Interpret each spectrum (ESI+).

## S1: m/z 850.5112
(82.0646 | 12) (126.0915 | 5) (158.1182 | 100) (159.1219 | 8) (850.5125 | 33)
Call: By mass alone: 158.1182 C8H16NO2+, 82.0646 C5H8N+. Retention 289 s.

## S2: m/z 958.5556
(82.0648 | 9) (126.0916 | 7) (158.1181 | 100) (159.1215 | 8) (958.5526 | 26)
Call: By mass alone: 158.1181 C8H16NO2+, 82.0648 C5H8N+. Retention 255 s.

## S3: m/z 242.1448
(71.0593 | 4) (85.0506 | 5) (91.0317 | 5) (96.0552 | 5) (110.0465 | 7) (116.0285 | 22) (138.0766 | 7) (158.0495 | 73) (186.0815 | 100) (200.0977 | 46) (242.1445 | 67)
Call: Tentatively Terbutryn, CCNc1nc(NC(C)(C)C)nc(SC)n1 (C10H19N5S, [M+H]+). Retention 299 s.
Candidates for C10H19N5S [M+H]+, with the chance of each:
- 69% Terbutryn, CCNc1nc(NC(C)(C)C)nc(SC)n1
- 19% Prometryn, CSc1nc(NC(C)C)nc(NC(C)C)n1
- 12% other
Peak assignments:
- m/z 242.1445 precursor
- m/z 200.0977 C7H14N5S+ (loss of C3H6)
- m/z 186.0815 C6H12N5S+ (loss of C4H8)
- m/z 116.0285 C3H6N3S+
- m/z 96.0552 C4H6N3+
- m/z 91.0317 C2H7N2S+

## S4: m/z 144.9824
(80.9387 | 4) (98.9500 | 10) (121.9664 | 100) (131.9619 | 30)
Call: Likely inorganic or metal-containing ion. Retention 435 s.

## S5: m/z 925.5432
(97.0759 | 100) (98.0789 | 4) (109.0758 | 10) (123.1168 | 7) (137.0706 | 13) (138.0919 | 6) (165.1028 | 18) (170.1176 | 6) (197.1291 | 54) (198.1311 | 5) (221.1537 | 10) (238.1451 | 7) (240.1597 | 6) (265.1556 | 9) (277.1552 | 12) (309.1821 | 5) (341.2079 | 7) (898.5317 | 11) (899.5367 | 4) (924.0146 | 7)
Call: Neutral losses: HCN to 898.5317. By mass alone: 165.1028 C9H13N2O+, 138.0919 C8H12NO+, 123.1168 C9H15+, 109.0758 C6H9N2+, 97.0759 C5H9N2+. Retention 294 s.

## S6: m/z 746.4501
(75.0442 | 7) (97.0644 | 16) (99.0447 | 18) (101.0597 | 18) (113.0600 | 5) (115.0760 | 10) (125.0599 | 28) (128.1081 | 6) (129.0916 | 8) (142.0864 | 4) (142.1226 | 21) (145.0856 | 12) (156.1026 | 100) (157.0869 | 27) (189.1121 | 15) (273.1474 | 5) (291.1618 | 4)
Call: Best ion formula, uncertain: C41H64NO11+. Retention 256 s.
Peak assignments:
- m/z 189.1121 C9H17O4+
- m/z 157.0869 C8H13O3+
- m/z 156.1026 C8H14NO2+
- m/z 145.0856 C7H13O3+
- m/z 142.1226 C8H16NO+
- m/z 142.0864 C7H12NO2+
- m/z 129.0916 C7H13O2+
- m/z 128.1081 C7H14NO+
- m/z 125.0599 C7H9O2+
- m/z 115.0760 C6H11O2+
- m/z 113.0600 C6H9O2+
- m/z 101.0597 C5H9O2+
- m/z 99.0447 C5H7O2+
- m/z 97.0644 C6H9O+
- m/z 75.0442 C3H7O2+

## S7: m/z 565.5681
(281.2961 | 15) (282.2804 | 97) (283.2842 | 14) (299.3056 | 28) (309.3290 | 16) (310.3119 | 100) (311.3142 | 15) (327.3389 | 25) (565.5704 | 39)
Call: Likely N-[2-(hexadecanoylamino)ethyl]octadecanamide, CCCCCCCCCCCCCCCCCC(=O)NCCNC(=O)CCCCCCCCCCCCCCC or a close isomer (C36H72N2O2, [M+H]+). Retention 376 s.
Candidates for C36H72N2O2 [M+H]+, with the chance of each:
- 73% N-[2-(hexadecanoylamino)ethyl]octadecanamide, CCCCCCCCCCCCCCCCCC(=O)NCCNC(=O)CCCCCCCCCCCCCCC
- 27% other
Peak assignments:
- m/z 565.5704 precursor
- m/z 327.3389 C20H43N2O+
- m/z 310.3119 C20H40NO+
- m/z 299.3056 C18H39N2O+
- m/z 282.2804 C18H36NO+
- m/z 281.2961 C18H37N2+

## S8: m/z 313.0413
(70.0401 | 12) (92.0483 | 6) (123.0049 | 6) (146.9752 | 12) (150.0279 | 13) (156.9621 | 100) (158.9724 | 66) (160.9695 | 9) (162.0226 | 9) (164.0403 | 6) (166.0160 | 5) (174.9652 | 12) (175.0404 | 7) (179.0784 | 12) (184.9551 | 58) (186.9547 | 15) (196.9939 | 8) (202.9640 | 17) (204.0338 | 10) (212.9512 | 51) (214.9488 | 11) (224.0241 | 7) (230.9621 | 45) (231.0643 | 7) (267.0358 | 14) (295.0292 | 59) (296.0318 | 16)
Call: Neutral losses: H2O to 295.0292, CH2O2 to 267.0358. By mass alone: 70.0401 C2H4N3+. Retention 279 s.

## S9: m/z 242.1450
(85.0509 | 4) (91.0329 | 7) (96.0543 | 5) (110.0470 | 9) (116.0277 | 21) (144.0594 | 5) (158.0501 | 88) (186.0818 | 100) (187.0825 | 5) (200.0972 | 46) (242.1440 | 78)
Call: Tentatively Terbutryn, CCNc1nc(NC(C)(C)C)nc(SC)n1 (C10H19N5S, [M+H]+). Class: Triazines. Retention 416 s.
Candidates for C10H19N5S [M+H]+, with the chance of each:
- 69% Terbutryn, CCNc1nc(NC(C)(C)C)nc(SC)n1
- 19% Prometryn, CSc1nc(NC(C)C)nc(NC(C)C)n1
- 12% other
Peak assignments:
- m/z 242.1440 precursor
- m/z 200.0972 C7H14N5S+ (loss of C3H6)
- m/z 186.0818 C6H12N5S+ (loss of C4H8)
- m/z 144.0594 C5H10N3S+ (loss of C5H10N2)
- m/z 116.0277 C3H6N3S+
- m/z 91.0329 C2H7N2S+

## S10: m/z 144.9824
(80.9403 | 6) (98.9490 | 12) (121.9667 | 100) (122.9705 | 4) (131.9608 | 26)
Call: Likely inorganic or metal-containing ion. Retention 390 s.

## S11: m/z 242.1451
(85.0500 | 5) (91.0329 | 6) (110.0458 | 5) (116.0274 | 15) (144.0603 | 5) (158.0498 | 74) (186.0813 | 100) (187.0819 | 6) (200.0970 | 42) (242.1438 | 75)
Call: Tentatively Terbutryn, CCNc1nc(NC(C)(C)C)nc(SC)n1 (C10H19N5S, [M+H]+). Class: Triazines. Retention 343 s.
Candidates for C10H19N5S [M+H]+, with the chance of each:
- 69% Terbutryn, CCNc1nc(NC(C)(C)C)nc(SC)n1
- 19% Prometryn, CSc1nc(NC(C)C)nc(NC(C)C)n1
- 12% other
Peak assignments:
- m/z 242.1438 precursor
- m/z 200.0970 C7H14N5S+ (loss of C3H6)
- m/z 186.0813 C6H12N5S+ (loss of C4H8)
- m/z 144.0603 C5H10N3S+ (loss of C5H10N2)
- m/z 116.0274 C3H6N3S+
- m/z 91.0329 C2H7N2S+

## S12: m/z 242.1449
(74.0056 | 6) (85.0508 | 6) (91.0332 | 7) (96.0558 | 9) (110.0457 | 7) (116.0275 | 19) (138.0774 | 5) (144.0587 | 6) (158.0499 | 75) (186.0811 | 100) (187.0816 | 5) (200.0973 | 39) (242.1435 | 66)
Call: Tentatively Terbutryn, CCNc1nc(NC(C)(C)C)nc(SC)n1 (C10H19N5S, [M+H]+). Retention 460 s.
Candidates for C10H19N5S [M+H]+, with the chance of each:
- 69% Terbutryn, CCNc1nc(NC(C)(C)C)nc(SC)n1
- 19% Prometryn, CSc1nc(NC(C)C)nc(NC(C)C)n1
- 12% other
Peak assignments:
- m/z 242.1435 precursor
- m/z 200.0973 C7H14N5S+ (loss of C3H6)
- m/z 186.0811 C6H12N5S+ (loss of C4H8)
- m/z 144.0587 C5H10N3S+ (loss of C5H10N2)
- m/z 138.0774 C5H8N5+
- m/z 116.0275 C3H6N3S+
- m/z 96.0558 C4H6N3+
- m/z 91.0332 C2H7N2S+
- m/z 74.0056 C2H4NS+

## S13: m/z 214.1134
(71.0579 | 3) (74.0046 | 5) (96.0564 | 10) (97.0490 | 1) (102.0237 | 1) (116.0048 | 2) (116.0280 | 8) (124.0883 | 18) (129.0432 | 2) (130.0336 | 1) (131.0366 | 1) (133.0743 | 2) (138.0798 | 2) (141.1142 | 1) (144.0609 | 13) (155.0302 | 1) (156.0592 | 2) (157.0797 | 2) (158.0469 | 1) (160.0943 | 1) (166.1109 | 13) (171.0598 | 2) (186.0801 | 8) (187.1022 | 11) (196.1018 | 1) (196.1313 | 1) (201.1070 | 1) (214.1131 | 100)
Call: The ion is C8H16N5S+. This scan alone may not settle the call. Retention 419 s.

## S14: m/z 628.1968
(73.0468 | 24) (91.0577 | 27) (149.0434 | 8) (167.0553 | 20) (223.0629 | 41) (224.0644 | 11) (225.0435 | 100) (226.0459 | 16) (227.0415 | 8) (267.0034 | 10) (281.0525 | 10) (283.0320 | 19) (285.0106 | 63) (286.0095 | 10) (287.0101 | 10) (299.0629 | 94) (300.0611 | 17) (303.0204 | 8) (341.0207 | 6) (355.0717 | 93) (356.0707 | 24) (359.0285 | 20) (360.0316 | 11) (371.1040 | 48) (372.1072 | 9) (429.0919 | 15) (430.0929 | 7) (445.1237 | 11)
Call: Likely siloxane background ion. Retention 312 s.

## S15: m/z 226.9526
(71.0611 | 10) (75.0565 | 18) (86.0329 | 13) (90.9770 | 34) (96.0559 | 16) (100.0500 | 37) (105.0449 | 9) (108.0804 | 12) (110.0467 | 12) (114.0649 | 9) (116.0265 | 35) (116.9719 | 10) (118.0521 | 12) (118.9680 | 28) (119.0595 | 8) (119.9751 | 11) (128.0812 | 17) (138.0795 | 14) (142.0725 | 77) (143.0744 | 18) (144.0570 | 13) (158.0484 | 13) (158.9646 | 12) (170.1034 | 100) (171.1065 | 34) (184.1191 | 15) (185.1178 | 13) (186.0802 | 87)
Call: Unassigned. Retention 449 s.

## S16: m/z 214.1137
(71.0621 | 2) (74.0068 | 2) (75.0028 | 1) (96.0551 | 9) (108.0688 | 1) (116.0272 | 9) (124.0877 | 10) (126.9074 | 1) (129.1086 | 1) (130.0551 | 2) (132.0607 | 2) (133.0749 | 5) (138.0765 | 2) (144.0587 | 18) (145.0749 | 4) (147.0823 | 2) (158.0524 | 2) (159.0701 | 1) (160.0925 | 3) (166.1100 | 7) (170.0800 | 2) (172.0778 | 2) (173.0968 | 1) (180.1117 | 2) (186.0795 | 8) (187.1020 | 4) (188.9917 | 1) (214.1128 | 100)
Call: Neutral losses: HCN to 187.1020, CH4S to 166.1100. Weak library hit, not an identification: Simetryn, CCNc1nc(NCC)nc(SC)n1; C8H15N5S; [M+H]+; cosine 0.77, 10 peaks. Retention 463 s.

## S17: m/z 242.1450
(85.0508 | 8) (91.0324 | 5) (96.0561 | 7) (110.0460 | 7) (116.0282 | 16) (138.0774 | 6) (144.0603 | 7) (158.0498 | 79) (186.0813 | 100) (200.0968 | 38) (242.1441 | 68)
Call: Tentatively Terbutryn, CCNc1nc(NC(C)(C)C)nc(SC)n1 (C10H19N5S, [M+H]+). Retention 385 s.
Candidates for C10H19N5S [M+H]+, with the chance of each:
- 69% Terbutryn, CCNc1nc(NC(C)(C)C)nc(SC)n1
- 19% Prometryn, CSc1nc(NC(C)C)nc(NC(C)C)n1
- 12% other
Peak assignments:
- m/z 242.1441 precursor
- m/z 200.0968 C7H14N5S+ (loss of C3H6)
- m/z 186.0813 C6H12N5S+ (loss of C4H8)
- m/z 144.0603 C5H10N3S+ (loss of C5H10N2)
- m/z 138.0774 C5H8N5+
- m/z 116.0282 C3H6N3S+
- m/z 96.0561 C4H6N3+
- m/z 91.0324 C2H7N2S+

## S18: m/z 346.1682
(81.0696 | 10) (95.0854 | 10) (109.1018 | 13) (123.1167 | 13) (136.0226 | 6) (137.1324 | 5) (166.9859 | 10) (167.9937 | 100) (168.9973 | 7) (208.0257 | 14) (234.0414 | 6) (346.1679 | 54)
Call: Best ion formula, uncertain: C19H24NO5+. This spectrum alone may not be enough to confirm it. Retention 326 s.
Peak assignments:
- m/z 346.1679 precursor
- m/z 234.0414 C11H8NO5+
- m/z 137.1324 C10H17+
- m/z 123.1167 C9H15+
- m/z 109.1018 C8H13+
- m/z 95.0854 C7H11+
- m/z 81.0696 C6H9+

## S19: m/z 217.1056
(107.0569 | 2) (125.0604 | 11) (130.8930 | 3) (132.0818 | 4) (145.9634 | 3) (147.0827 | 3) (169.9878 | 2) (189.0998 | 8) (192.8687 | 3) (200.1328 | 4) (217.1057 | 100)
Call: No annotation. Retention 262 s.

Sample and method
MS platform: maXis
Run details: method: LC-MS/MS, qTOF maXis II HD; material: pesticide standard mix 7; run type: standard
Study: Pesticide standards on the qTOF Maxis II HD in positive and negative ionisation mode. Collected for the EU project 3D-Plant2Cells
